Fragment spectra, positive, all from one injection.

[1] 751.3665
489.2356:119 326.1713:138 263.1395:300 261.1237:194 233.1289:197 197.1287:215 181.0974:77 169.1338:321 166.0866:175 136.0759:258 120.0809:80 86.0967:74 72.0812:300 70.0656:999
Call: [M+H]+ of C38H50N6O10; a weak lead is CC(C)C(NC(=O)C1CCCN1C(=O)C(N)Cc1ccc(O)cc1)C(=O)NC(CCC(=O)O)C(=O)N1CCCC1C(=O)NC(Cc1ccccc1)C(=O)O or something close to it. Estimated probability 0.63. Retention 3.3 min.
Candidates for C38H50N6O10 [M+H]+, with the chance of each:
- CC(C)C(NC(=O)C1CCCN1C(=O)C(N)Cc1ccc(O)cc1)C(=O)NC(CCC(=O)O)C(=O)N1CCCC1C(=O)NC(Cc1ccccc1)C(=O)O 0.63
- none of these 0.37
Peak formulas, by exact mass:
- 489.2356 = C24H33N4O7+
- 326.1713 = C15H24N3O5+
- 263.1395 = C14H19N2O3+
- 261.1237 = C14H17N2O3+
- 233.1289 = C13H17N2O2+
- 197.1287 = C10H17N2O2+
- 181.0974 = C9H13N2O2+
- 169.1338 = C9H17N2O+
- 166.0866 = C9H12NO2+
- 136.0759 = C8H10NO+
- 120.0809 = C8H10N+
- 86.0967 = C5H12N+
- 72.0812 = C4H10N+
- 70.0656 = C4H8N+

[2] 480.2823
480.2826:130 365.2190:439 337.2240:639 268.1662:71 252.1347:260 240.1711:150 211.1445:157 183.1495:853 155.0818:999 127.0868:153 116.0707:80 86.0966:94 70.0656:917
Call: [M+H]+ of C23H37N5O6; a weak lead is CCC(C)C(NC(=O)C1CCCN1C(=O)CNC(=O)C1CCCN1)C(=O)N1CCCC1C(=O)O or something close to it. Class: Polypeptides. Estimated probability 0.53. Retention 3.3 min.
Candidates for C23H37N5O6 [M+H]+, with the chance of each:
- CCC(C)C(NC(=O)C1CCCN1C(=O)CNC(=O)C1CCCN1)C(=O)N1CCCC1C(=O)O 0.35
- CC(C)CC(NC(=O)C1CCCN1C(=O)CNC(=O)C1CCCN1)C(=O)N1CCCC1C(=O)O (in silico) 0.03
- none of these 0.62
Peak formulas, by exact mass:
- 480.2826 = C23H38N5O6+ precursor
- 365.2190 = C18H29N4O4+
- 337.2240 = C17H29N4O3+
- 268.1662 = C13H22N3O3+
- 252.1347 = C12H18N3O3+
- 240.1711 = C12H22N3O2+
- 211.1445 = C11H19N2O2+
- 183.1495 = C10H19N2O+
- 155.0818 = C7H11N2O2+
- 127.0868 = C6H11N2O+
- 116.0707 = C5H10NO2+
- 86.0966 = C5H12N+
- 70.0656 = C4H8N+

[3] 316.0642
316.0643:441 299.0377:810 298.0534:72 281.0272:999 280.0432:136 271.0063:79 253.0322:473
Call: Mass differences fit NH3 to 299.0377, H2O + NH3 to 281.0272, 2 H2O to 280.0432. Tentative formulas, best first: C16H14NO4S+ (score 0.86, explains 100%); C10H13F3NO7+ (score 0.12, explains 100%). Assuming C16H14NO4S+: fragment formulas: 299.0377 C16H11O4S+, 298.0534 C16H12NO3S+, 281.0272 C16H9O3S+, 280.0432 C16H10NO2S+, 253.0322 C15H9O2S+. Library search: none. Retention 3.5 min.

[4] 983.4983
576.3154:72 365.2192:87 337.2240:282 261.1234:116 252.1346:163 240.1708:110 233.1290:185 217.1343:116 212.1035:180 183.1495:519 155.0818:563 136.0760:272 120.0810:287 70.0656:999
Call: Tentative composition C50H67N10O11+. Another ion of the same compound would help confirm this. Estimated probability 0.85. Retention 3.5 min.
Peak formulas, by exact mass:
- 337.2240 = C17H29N4O3+
- 261.1234 = C14H17N2O3+
- 252.1346 = C12H18N3O3+
- 240.1708 = C12H22N3O2+
- 233.1290 = C13H17N2O2+
- 217.1343 = C13H17N2O+
- 212.1035 = C9H14N3O3+
- 183.1495 = C10H19N2O+
- 155.0818 = C7H11N2O2+
- 136.0760 = C8H10NO+
- 120.0810 = C8H10N+
- 70.0656 = C4H8N+

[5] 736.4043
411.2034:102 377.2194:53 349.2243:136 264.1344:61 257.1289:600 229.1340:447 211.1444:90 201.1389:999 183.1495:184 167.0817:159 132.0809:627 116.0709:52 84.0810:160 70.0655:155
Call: Tentative composition C38H54N7O8+. Estimated probability 0.58. Retention 3.6 min.
Peak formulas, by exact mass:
- 411.2034 = C22H27N4O4+
- 377.2194 = C19H29N4O4+
- 349.2243 = C18H29N4O3+
- 264.1344 = C13H18N3O3+
- 257.1289 = C15H17N2O2+
- 229.1340 = C14H17N2O+
- 211.1444 = C11H19N2O2+
- 201.1389 = C13H17N2+
- 183.1495 = C10H19N2O+
- 167.0817 = C8H11N2O2+
- 132.0809 = C9H10N+
- 116.0709 = C5H10NO2+
- 84.0810 = C5H10N+
- 70.0655 = C4H8N+

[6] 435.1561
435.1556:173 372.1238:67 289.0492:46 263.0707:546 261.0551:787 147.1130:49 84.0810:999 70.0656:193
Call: By mass alone: 84.0810 C5H10N+, 70.0656 C4H8N+. Often a marker: 84.0810 (lysine or pipecolate immonium), 70.0656 (proline immonium); isomers are possible. Tentative formulas, best first: C24H23N2O6+ (score 0.40, explains 98%). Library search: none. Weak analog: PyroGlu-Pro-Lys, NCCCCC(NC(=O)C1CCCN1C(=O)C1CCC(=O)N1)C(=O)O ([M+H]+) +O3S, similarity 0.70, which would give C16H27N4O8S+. Retention 3.6 min.

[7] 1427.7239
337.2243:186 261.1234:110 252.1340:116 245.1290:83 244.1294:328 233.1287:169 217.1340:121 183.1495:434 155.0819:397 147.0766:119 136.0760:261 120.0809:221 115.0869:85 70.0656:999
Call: By mass alone: 155.0819 C7H11N2O2+, 147.0766 C5H11N2O3+, 136.0760 C8H10NO+, 120.0809 C8H10N+, 115.0869 C5H11N2O+, 70.0656 C4H8N+. Often a marker: 136.0760 (tyrosine immonium), 120.0809 (phenylalanine immonium), 70.0656 (proline immonium); isomers are possible. Formula: undetermined. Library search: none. Retention 3.6 min.

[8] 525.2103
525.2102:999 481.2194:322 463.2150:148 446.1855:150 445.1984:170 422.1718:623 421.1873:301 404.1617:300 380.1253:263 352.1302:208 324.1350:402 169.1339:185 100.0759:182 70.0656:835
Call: By mass alone: 169.1339 C9H17N2O+, 100.0759 C5H10NO+, 70.0656 C4H8N+. Often a marker: 70.0656 (proline immonium); isomers are possible. Formula: undetermined. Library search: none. Retention 3.6 min.

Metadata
Organism listed for the study: Bacteria
Instrument: Q Exactive
Sample: strain: JB182
Study: Cheese culture extracts 20190516
Keywords: cheese, bacteria, siderophore
MassIVE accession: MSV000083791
